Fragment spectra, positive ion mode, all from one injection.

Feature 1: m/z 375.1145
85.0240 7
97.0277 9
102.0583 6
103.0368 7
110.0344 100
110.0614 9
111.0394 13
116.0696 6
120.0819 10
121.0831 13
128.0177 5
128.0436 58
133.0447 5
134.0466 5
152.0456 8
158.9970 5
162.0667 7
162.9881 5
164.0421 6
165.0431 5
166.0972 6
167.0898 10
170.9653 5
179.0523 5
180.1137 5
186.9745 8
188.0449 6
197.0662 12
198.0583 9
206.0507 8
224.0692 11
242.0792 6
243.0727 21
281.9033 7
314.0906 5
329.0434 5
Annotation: C13H19N4O9+; most likely C13H18N4O9 as [M+H]+. No structure assigned. Eluted at 1.6 min.
Peak assignments: 97.0277: C5H5O2+ | 110.0344: C4H4N3O+ | 110.0614: C6H8NO+ | 120.0819: C8H10N+ | 152.0456: C6H6N3O2+ | 162.0667: C8H8N3O+ | 162.9881: C4H3O7+ | 166.0972: C8H12N3O+ | 180.1137: C9H14N3O+ loss of C4H5NO8 | 188.0449: C9H6N3O2+ loss of C4H13NO7 | 243.0727: C8H11N4O5+ loss of C5H8O4
Structure candidates for C13H18N4O9 [M+H]+, most likely first: Nc1c(C(=O)NC(CC(=O)O)C(=O)O)ncn1C1OC(CO)C(O)C1O (0.43) | NC(CC(=O)O)C(=O)OCC1OC(n2ccc(NO)nc2=O)C(O)C1O (0.05) | something else (0.52)

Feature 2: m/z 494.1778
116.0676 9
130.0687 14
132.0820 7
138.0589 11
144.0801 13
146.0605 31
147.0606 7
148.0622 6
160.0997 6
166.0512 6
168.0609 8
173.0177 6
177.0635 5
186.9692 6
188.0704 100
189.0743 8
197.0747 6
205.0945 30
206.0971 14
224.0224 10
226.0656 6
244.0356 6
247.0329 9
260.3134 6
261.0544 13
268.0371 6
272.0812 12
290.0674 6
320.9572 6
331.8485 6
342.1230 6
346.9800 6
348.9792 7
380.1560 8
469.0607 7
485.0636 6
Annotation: Tentative composition C23H32N3O5S2+. Eluted at 3.2 min.
Peak assignments: 130.0687: C6H12NS+ | 132.0820: C9H10N+ | 138.0589: C4H12NO2S+ | 144.0801: C10H10N+ | 146.0605: C9H8NO+ | 166.0512: C8H8NO3+ | 168.0609: C3H10N3O5+ | 173.0177: C9H5N2S+ | 188.0704: C11H10NO2+ | 197.0747: C9H13N2OS+ | 244.0356: C11H6N3O4+ | 290.0674: C15H16NOS2+
Structure candidates for C23H31N3O5S2 [M+H]+, most likely first: NC(=O)CCCCC(S)CCSC(=O)CCC(=O)NC(Cc1c[nH]c2ccccc12)C(=O)O (in silico) (0.11) | something else (0.89)

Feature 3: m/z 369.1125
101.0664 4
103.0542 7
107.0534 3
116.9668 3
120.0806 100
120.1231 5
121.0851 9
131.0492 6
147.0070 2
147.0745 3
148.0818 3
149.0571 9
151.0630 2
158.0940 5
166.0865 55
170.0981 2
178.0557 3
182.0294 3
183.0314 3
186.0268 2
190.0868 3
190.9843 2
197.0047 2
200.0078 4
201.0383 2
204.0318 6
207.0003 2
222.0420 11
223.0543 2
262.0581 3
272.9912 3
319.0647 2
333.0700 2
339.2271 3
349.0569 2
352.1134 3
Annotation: Fragments with one fitting formula: 120.0806 C8H10N+, 103.0542 C8H7+. No confident formula. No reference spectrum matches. Eluted at 1.2 min.

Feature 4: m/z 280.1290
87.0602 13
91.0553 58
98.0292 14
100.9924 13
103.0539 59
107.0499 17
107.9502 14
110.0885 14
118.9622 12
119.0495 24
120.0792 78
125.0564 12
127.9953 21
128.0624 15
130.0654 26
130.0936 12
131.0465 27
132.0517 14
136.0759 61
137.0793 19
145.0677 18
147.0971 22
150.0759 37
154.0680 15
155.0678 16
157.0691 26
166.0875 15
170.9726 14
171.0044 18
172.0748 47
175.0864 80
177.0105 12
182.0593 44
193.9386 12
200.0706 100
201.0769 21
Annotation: [M+H]+ of C13H17N3O4; a weak lead is asparaginyl-phenylalanine, NC(=O)CC(N)C(=O)NC(Cc1ccccc1)C(=O)O or something close to it. Eluted at 2.8 min.
Peak assignments: 91.0553: C7H7+ loss of C6H11N3O4 | 103.0539: C8H7+ loss of C5H11N3O4 | 107.0499: C7H7O+ loss of C6H11N3O3 | 119.0495: C8H7O+ loss of C5H11N3O3 | 125.0564: C2H9N2O4+ loss of C11H9N | 128.0624: C10H8+• | 130.0654: C9H8N+ loss of C4H10N2O4 | 136.0759: C8H10NO+ loss of C5H8N2O3 | 150.0759: C5H12NO4+ loss of C8H6N2 | 155.0678: C6H9N3O2+• | 166.0875: C9H12NO2+ loss of C4H6N2O2 | 172.0748: C11H10NO+ loss of C2H8N2O3 | 175.0864: C10H11N2O+ loss of C3H7NO3 | 182.0593: C12H8NO+ loss of CH10N2O3 | 200.0706: C12H10NO2+ loss of CH8N2O2
Structure candidates for C13H17N3O4 [M+H]+, most likely first: asparaginyl-phenylalanine, NC(=O)CC(N)C(=O)NC(Cc1ccccc1)C(=O)O (0.51) | something else (0.49)

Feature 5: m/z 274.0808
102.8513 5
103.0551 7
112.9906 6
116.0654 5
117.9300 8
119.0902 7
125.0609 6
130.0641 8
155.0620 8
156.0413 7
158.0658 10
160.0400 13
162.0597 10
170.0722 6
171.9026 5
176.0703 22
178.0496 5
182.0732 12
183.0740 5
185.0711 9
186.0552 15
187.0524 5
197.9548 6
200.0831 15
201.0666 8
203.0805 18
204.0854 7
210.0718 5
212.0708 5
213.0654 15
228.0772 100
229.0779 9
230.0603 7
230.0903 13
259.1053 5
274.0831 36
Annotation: C13H12N3O4+; most likely C13H11N3O4 as [M+H]+. No structure assigned. Eluted at 3.2 min.
Peak assignments: 103.0551: C8H7+ loss of C5H5N3O4 | 125.0609: C7H9O2+ loss of C6H3N3O2 | 130.0641: C9H8N+ loss of C4H4N2O4 | 156.0413: C5H6N3O3+ loss of C8H6O | 160.0400: C9H6NO2+ loss of C4H6N2O2 | 170.0722: C10H8N3+ loss of C3H4O4 | 176.0703: C10H10NO2+ loss of C3H2N2O2 | 178.0496: C9H8NO3+ loss of C4H4N2O | 185.0711: C11H9N2O+ loss of C2H3NO3 | 186.0552: C11H8NO2+ loss of C2H4N2O2 | 201.0666: C11H9N2O2+ loss of C2H3NO2 | 203.0805: C11H11N2O2+ loss of C2HNO2 | 213.0654: C12H9N2O2+ loss of CH3NO2 | 228.0772: C12H10N3O2+ loss of CH2O2 | 274.0831: C13H12N3O4+ precursor

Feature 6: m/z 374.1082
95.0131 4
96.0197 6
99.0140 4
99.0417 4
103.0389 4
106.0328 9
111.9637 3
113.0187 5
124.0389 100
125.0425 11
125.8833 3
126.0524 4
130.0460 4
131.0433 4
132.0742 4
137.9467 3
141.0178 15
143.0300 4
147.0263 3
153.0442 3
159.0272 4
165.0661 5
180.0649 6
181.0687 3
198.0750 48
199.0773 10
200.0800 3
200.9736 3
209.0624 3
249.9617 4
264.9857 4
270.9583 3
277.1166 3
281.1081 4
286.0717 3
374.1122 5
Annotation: Tentative composition C15H20NO10+. A better scan would help confirm this. Eluted at 2.4 min.
Peak assignments: 124.0389: C6H6NO2+ | 141.0178: C6H5O4+ | 180.0649: C9H10NO3+ loss of C6H10O7 | 198.0750: C9H12NO4+ loss of C6H8O6 | 374.1122: C15H20NO10+ precursor
Structure candidates for C15H19NO10 [M+H]+, most likely first: O=C(OCC(O)COC1OC(C(=O)O)C(O)C(O)C1O)c1cccnc1 (in silico) (0.08) | O=C(OCC(CO)OC1OC(C(=O)O)C(O)C(O)C1O)c1cccnc1 (in silico) (0.04) | something else (0.88)

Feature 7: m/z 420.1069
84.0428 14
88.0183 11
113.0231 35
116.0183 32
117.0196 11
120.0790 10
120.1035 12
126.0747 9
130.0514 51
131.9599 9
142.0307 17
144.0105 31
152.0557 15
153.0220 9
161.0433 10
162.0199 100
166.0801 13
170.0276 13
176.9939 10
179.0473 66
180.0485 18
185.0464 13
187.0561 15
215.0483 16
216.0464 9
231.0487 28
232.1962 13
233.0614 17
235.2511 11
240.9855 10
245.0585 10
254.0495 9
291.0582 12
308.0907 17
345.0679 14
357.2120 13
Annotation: Tentative composition C15H22N3O9S+. Eluted at 1.5 min.
Peak assignments: 113.0231: C5H5O3+ | 130.0514: C8H6N2+• | 144.0105: C5H6NO2S+ | 152.0557: C4H10NO5+ | 153.0220: C4H9O4S+ | 166.0801: C10H14S+• | 170.0276: C7H8NO2S+ | 179.0473: C5H11N2O3S+ | 187.0561: C3H11N2O7+ | 215.0483: C8H11N2O3S+ | 245.0585: C9H13N2O4S+ loss of C6H9NO5 | 308.0907: C10H18N3O6S+ loss of C5H4O3

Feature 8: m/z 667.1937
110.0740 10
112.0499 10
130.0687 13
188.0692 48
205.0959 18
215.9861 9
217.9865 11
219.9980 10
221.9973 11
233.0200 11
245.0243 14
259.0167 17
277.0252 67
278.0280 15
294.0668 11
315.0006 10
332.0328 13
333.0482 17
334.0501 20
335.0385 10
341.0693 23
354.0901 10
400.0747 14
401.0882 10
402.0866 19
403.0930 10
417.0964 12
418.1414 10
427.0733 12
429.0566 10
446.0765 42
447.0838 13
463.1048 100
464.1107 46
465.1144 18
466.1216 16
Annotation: Fragments with one fitting formula: 112.0499 C4H6N3O+. Candidate ion formulas, none certain: C24H35N4O18+, score 0.11. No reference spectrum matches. Eluted at 3.0 min.

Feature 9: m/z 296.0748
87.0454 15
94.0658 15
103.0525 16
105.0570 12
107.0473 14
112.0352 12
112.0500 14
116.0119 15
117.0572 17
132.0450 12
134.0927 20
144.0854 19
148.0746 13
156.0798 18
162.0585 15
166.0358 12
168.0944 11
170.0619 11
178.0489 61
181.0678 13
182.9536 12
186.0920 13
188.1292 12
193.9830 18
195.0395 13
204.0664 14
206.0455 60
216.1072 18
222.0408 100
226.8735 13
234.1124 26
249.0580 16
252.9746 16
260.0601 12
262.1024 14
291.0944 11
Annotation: Mass differences fit HPO3 to 216.1072, C6H12O6 to 116.0119. Fragments with one fitting formula: 112.0500 C4H6N3O+, 94.0658 C6H8N+. Candidate ion formulas, none certain: C11H15NNaO7+, score 0.12. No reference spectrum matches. Eluted at 1.9 min.

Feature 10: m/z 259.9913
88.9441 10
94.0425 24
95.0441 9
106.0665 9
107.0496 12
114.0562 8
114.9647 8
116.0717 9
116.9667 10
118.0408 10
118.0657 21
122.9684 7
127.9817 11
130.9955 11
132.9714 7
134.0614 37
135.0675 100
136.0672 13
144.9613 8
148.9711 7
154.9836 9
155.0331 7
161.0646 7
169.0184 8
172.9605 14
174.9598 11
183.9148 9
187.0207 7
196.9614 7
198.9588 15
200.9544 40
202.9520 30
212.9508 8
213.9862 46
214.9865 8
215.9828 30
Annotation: [M+H]+ of C9H10BrNO3; best candidate, uncertain: 3-Bromo-tyrosine, NC(Cc1ccc(O)c(Br)c1)C(=O)O. Likely class: Carboxylic acids and derivatives. Eluted at 2.2 min.
Peak assignments: 94.0425: C6H6O+• | 107.0496: C7H7O+ loss of C2H4BrNO2 | 114.0562: C5H8NO2+ loss of C4H3BrO | 116.0717: C5H10NO2+ loss of C4HBrO | 118.0657: C8H8N+ loss of CH3BrO3 | 135.0675: C8H9NO+• | 172.9605: C6H6BrO+ loss of C3H5NO2 | 200.9544: C7H6BrO2+ loss of C2H5NO | 213.9862: C8H9BrNO+ loss of CH2O2
Structure candidates for C9H10BrNO3 [M+H]+, most likely first: 3-Bromo-tyrosine, NC(Cc1ccc(O)c(Br)c1)C(=O)O (0.69) | something else (0.31)

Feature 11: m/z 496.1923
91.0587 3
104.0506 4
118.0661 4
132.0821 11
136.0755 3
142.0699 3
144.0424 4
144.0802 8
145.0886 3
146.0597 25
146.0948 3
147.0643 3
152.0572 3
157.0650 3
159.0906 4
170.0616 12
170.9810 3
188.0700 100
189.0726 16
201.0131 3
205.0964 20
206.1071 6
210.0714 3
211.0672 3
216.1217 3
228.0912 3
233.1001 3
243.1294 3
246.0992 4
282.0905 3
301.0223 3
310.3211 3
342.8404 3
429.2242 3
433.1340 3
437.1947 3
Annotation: C22H30N3O10+; most likely C22H29N3O10 as [M+H]+. No structure assigned. Likely class: Carboxylic acids and derivatives. Eluted at 3.4 min.
Peak assignments: 118.0661: C8H8N+ | 144.0802: C10H10N+ | 146.0597: C9H8NO+ | 159.0906: C10H11N2+ | 188.0700: C11H10NO2+ | 205.0964: C11H13N2O2+

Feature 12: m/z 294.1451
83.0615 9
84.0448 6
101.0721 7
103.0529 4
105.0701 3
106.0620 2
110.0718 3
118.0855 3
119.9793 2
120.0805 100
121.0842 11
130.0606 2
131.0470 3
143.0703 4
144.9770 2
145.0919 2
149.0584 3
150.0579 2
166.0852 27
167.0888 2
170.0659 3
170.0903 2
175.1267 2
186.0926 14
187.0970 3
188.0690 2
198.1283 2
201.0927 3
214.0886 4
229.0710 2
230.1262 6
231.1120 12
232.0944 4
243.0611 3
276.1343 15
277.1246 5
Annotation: Likely Gln-Phe, NC(=O)CCC(N)C(=O)NC(Cc1ccccc1)C(=O)O or a close isomer (C14H19N3O4, [M+H]+). Eluted at 2.9 min.
Peak assignments: 83.0615: C4H7N2+ | 84.0448: C4H6NO+ | 101.0721: C4H9N2O+ loss of C10H11NO3 | 120.0805: C8H10N+ loss of C6H10N2O4 | 166.0852: C9H12NO2+ loss of C5H8N2O2 | 186.0926: C12H12NO+ loss of C2H8N2O3 | 231.1120: C13H15N2O2+ loss of CH5NO2 | 276.1343: C14H18N3O3+ loss of H2O
Structure candidates for C14H19N3O4 [M+H]+, most likely first: Gln-Phe, NC(=O)CCC(N)C(=O)NC(Cc1ccccc1)C(=O)O (0.73) | something else (0.27)

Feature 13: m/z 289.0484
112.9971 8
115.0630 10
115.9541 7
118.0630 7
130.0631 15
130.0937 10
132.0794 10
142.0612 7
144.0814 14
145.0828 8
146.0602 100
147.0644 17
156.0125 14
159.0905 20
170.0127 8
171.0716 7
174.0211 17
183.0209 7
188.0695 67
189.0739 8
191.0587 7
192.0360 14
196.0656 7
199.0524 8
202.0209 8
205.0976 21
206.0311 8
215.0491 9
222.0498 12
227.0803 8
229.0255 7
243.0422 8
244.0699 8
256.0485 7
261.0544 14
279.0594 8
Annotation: Mass differences fit CO to 261.0544. Candidate ion formulas, none certain: C10H13N2O6S+, score 0.70. Top candidate: [M+H]+ of C10H12N2O6S. Assuming C10H13N2O6S+: assigned ions: 261.0544 C9H13N2O5S+, 243.0422 C9H11N2O4S+, 215.0491 C8H11N2O3S+, 199.0524 C8H11N2O2S+, 174.0211 C6H8NO3S+, 170.0127 C3H8NO5S+, 156.0125 C6H6NO2S+, 146.0602 C9H8NO+, 144.0814 C10H10N+, 112.9971 C3HN2O3+. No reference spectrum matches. Eluted at 3.1 min.

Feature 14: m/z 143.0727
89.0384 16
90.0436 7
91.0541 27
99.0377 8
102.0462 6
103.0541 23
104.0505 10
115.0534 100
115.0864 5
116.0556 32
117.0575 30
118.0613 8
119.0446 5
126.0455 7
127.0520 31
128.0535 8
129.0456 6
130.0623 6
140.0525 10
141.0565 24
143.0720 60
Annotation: Fragments with one fitting formula: 104.0505 C7H6N+, 103.0541 C8H7+, 89.0384 C7H5+. No confident formula. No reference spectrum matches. Eluted at 3.1 min.

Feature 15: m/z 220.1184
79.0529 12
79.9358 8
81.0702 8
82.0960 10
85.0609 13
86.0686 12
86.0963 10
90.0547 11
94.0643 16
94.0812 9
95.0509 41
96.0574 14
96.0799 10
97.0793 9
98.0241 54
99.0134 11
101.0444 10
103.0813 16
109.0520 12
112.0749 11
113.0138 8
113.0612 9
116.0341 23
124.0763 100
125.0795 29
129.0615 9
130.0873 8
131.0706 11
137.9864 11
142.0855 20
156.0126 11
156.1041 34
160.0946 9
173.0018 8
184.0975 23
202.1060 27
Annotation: [M+H]+ of C9H17NO5; a weak lead is pantothenic acid, CC(C)(CO)C(O)C(=O)NCCC(=O)O or something close to it. Eluted at 2.7 min.
Peak assignments: 81.0702: C6H9+ loss of C3H9NO5 | 86.0963: C5H12N+ loss of C4H6O5 | 90.0547: C3H8NO2+ loss of C6H10O3 | 94.0643: C6H8N+ loss of C3H10O5 | 96.0799: C6H10N+ loss of C3H8O5 | 98.0241: C4H4NO2+ loss of C5H14O3 | 109.0520: C6H7NO+• | 112.0749: C6H10NO+ loss of C3H8O4 | 116.0341: C4H6NO3+ loss of C5H12O2 | 124.0763: C7H10NO+ loss of C2H8O4 | 130.0873: C6H12NO2+ loss of C3H6O3 | 131.0706: C6H11O3+ loss of C3H7NO2 | 142.0855: C7H12NO2+ loss of C2H6O3 | 184.0975: C9H14NO3+ loss of 2 H2O | 202.1060: C9H16NO4+ loss of H2O
Structure candidates for C9H17NO5 [M+H]+, most likely first: pantothenic acid, CC(C)(CO)C(O)C(=O)NCCC(=O)O (0.36) | something else (0.64)

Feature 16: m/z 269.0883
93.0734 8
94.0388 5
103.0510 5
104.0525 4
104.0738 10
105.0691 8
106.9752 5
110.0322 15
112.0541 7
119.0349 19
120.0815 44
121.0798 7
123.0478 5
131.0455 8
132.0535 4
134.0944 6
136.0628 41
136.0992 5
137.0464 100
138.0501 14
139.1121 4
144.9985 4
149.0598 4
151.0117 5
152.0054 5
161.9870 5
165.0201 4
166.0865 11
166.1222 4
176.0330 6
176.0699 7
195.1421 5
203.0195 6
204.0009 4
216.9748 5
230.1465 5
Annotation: [M+H]+ of C10H12N4O5; best candidate, uncertain: Inosine, O=c1nc[nH]c2c1ncn2C1OC(CO)C(O)C1O. Eluted at 1.3 min.
Peak assignments: 103.0510: C3H7N2O2+ loss of C7H6N2O3 | 105.0691: C8H9+ loss of C2H4N4O5 | 120.0815: C8H10N+ loss of C2H3N3O5 | 131.0455: C4H7N2O3+ loss of C6H6N2O2 | 136.0628: C7H8N2O+• | 137.0464: C5H5N4O+ loss of C5H8O4 | 166.0865: C9H12NO2+ loss of CHN3O3
Structure candidates for C10H12N4O5 [M+H]+, most likely first: Inosine, O=c1nc[nH]c2c1ncn2C1OC(CO)C(O)C1O (0.66) | Allopurinol riboside, OCC1OC(n2ncc3c(O)ncnc32)C(O)C1O (0.21) | something else (0.13)

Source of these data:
Organism or sample type: Solanum tuberosum
MS platform: maXis Impact
Sample metadata: material: potato tuber; method: C18 reversed-phase, positive polarity, maXis Impact; flesh color: White; strain: Russet Burbank; treatment: raw (unprocessed)
Title: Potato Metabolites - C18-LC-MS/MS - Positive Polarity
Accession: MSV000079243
